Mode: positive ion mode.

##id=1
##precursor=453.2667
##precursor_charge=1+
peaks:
309.2565 [100] C23H33+
327.2675 [75] C23H35O+
391.2664 [60] C24H39O2S+ (CH2O3 lost)
353.2481 [54] C24H33O2+
81.0700 [45] C6H9+
126.0913 [43]
147.1165 [36] C11H15+
99.0804 [35] C6H11O+
83.0856 [34] C6H11+
199.1477 [32] C15H19+
434.3601 [30]
95.0855 [30] C7H11+
435.3651 [27]
213.1640 [27] C16H21+
93.0697 [26] C7H9+
107.0854 [26] C8H11+
105.0699 [25] C8H9+
307.2410 [25] C23H31+
109.1013 [25] C8H13+
389.2669 [25] C24H37O4+ (CH4OS lost)
371.2572 [24] C24H35O3+ (CH6O2S lost)
133.1010 [24] C10H13+
END
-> Ion formula probably C25H41O5S+. This scan alone may not settle the call. tR 2.9 min.

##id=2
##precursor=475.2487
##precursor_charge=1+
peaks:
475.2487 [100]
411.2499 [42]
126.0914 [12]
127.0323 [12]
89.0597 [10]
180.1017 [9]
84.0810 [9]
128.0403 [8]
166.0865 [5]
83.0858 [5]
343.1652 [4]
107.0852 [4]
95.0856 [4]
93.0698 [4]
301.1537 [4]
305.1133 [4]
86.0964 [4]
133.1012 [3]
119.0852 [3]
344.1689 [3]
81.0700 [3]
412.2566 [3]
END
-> Low-mass fragments fit 133.1012 C10H13+, 119.0852 C9H11+, 107.0852 C8H11+, 95.0856 C7H11+, 93.0698 C7H9+, 89.0597 C4H9O2+, 86.0964 C5H12N+, 84.0810 C5H10N+, 83.0858 C6H11+, 81.0700 C6H9+. tR 2.9 min.

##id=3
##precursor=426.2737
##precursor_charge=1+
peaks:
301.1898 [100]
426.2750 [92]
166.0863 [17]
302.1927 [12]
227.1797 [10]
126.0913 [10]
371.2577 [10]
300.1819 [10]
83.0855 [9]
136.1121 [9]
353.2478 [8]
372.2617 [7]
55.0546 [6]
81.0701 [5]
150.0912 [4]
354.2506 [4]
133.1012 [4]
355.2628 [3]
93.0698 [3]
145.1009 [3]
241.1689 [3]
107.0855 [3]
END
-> Low-mass fragments fit 136.1121 C9H14N+, 83.0855 C6H11+, 81.0701 C6H9+, 55.0546 C4H7+. Formula candidates: C25H36N3O3+ (score 0.17, explains 86%). tR 2.9 min.

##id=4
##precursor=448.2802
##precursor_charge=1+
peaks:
180.1019 [100] C10H14NO2+
305.1852 [32] C17H25N2O3+
430.2700 [21] C24H36N3O4+ (H2O lost)
168.1019 [17] C9H14NO2+
287.1749 [11] C17H23N2O2+
166.0863 [8] C9H12NO2+
126.0913 [7] C7H12NO+
138.0913 [6] C8H12NO+
288.1569 [6] C12H22N3O5+
245.1652 [6] C15H21N2O+
181.1053 [5]
83.0856 [5] C6H11+
293.1851 [4] C16H25N2O3+
162.0912 [4]
412.2846 [3]
108.0805 [3]
270.1485 [3]
242.1537 [3]
431.2730 [3]
306.1877 [3]
55.0547 [2]
164.0704 [2]
END
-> Ion formula probably C24H38N3O5+. tR 2.9 min.

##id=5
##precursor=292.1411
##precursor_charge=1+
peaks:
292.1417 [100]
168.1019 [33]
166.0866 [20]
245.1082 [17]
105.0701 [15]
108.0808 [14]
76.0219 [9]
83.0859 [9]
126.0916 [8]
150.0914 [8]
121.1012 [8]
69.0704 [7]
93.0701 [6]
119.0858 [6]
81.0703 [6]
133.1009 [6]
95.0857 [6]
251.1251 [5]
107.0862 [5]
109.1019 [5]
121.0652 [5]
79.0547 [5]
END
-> Low-mass fragments fit 133.1009 C10H13+, 126.0916 C7H12NO+, 121.1012 C9H13+, 121.0652 C8H9O+, 119.0858 C9H11+, 109.1019 C8H13+, 108.0808 C7H10N+, 107.0862 C8H11+, 105.0701 C8H9+, 95.0857 C7H11+, 93.0701 C7H9+, 83.0859 C6H11+, 81.0703 C6H9+, 79.0547 C6H7+, 69.0704 C5H9+. tR 2.9 min.

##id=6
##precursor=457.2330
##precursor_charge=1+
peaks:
168.1019 [100] C9H14NO2+
293.1853 [30] C16H25N2O3+
150.0913 [24] C9H12NO+
275.1749 [21] C16H23N2O2+
166.0862 [21] C9H12NO2+
165.0547 [19] C9H9O3+
108.0807 [18] C7H10N+
332.1487 [17] C18H22NO5+
272.1276 [15] C16H18NO3+
137.0597 [9] C8H9O2+
126.0912 [6] C7H12NO+
169.1055 [5]
457.2316 [4] precursor
397.2125 [3]
83.0855 [3]
212.1071 [3]
294.1884 [2]
238.1070 [2]
276.1777 [2]
233.1648 [2]
END
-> Ion formula probably C25H33N2O6+. This scan alone may not settle the call. tR 3.0 min.

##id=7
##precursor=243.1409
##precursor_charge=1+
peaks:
243.1408 [100] precursor
97.0107 [42] C5H5S+
133.1010 [37] C10H13+
85.0107 [28] C4H5S+
167.0891 [25] C10H15S+ (C3H8O2 lost)
81.0700 [23] C6H9+
107.0855 [15] C8H11+
105.0697 [14] C8H9+
91.0541 [12] C7H7+
127.0576 [11] C7H11S+
99.0262 [10] C5H7S+
67.0545 [10] C5H7+
111.0261 [10] C6H7S+
93.0697 [10] C7H9+
95.0854 [10] C7H11+
79.0543 [9] C6H7+
109.1010 [9] C8H13+
97.0647 [9] C6H9O+
83.0854 [9] C6H11+
141.0730 [7] C8H13S+
165.0732 [7] C10H13S+ (C3H10O2 lost)
95.0489 [7] C6H7O+
END
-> Ion formula probably C13H23O2S+. tR 3.0 min.

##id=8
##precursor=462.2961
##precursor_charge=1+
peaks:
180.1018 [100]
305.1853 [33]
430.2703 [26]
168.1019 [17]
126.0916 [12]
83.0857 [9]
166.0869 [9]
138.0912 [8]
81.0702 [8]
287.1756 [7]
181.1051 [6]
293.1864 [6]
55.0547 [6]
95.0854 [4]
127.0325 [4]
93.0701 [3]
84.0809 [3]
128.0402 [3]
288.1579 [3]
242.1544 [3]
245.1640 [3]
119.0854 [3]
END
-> Precursor loses CH4O to 430.2703. Low-mass fragments fit 126.0916 C7H12NO+, 83.0857 C6H11+, 81.0702 C6H9+, 55.0547 C4H7+. Formula candidates: C25H40N3O5+ (score 0.20, explains 94%). tR 3.0 min.

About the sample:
Source given for the study: environmental samples
Instrument: Q Exactive
Preparation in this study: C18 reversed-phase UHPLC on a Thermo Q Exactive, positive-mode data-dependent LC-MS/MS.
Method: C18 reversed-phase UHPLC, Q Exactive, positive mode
Data set: EMP 500 Metabolomics
